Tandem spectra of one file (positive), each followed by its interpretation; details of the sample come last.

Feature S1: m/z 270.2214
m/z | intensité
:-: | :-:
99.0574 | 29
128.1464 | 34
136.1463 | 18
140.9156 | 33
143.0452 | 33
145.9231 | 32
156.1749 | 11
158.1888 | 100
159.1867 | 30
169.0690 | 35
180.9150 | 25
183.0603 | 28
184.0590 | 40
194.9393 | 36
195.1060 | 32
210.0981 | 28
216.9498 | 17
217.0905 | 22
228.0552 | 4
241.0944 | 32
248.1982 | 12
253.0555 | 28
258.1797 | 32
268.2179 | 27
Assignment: Low-mass fragments fit 159.1867 C9H23N2+, 156.1749 C10H22N+, 99.0574 C4H7N2O+. Eluted at 324 s.

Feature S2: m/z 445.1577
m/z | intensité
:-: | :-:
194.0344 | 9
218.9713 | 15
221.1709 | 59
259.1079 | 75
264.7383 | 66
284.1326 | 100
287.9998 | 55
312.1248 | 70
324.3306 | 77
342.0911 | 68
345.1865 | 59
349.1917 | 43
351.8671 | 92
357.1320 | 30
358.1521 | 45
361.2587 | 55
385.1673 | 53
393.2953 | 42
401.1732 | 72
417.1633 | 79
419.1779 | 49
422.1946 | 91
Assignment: Precursor loses CO to 417.1633, CO2 to 401.1732. Eluted at 353 s.

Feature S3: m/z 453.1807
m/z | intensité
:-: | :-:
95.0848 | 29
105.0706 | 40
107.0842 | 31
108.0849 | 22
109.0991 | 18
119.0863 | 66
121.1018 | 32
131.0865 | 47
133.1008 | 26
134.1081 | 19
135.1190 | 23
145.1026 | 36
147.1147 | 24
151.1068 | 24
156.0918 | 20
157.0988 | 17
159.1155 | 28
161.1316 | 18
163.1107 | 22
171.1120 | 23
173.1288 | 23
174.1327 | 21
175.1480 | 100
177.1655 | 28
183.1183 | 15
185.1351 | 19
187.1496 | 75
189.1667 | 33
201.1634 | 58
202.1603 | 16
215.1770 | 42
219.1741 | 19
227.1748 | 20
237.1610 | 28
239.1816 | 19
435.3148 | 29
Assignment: Low-mass fragments fit 151.1068 C5H15N2O3+, 135.1190 C10H15+. Eluted at 375 s.

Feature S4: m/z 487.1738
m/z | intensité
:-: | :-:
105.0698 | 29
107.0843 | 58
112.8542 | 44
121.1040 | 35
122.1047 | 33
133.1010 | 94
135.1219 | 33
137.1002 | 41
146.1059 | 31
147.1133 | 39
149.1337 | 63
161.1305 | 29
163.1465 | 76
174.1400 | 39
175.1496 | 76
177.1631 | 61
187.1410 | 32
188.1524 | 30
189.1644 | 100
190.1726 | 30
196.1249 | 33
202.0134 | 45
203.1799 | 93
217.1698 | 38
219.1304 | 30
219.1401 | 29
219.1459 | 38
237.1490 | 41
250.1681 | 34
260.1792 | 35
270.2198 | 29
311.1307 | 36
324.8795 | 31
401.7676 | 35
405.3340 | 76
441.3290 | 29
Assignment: Low-mass fragments fit 149.1337 C11H17+. Eluted at 344 s.

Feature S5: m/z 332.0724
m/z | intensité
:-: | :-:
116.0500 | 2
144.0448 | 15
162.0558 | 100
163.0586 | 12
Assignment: Ranked ion formulas (unconfirmed): C11H14N3O9+ (score 0.37, explains 100%); C12H18N3O4S2+ (score 0.14, explains 100%). Eluted at 252 s.

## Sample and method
Instrument: maXis
Run details: material: natural product library compound MLS001304016; method: Bruker maXis qTOF, positive ESI, C18 reversed phase LC-MS/MS; run type: standard
Project: NIH Natural Products Library
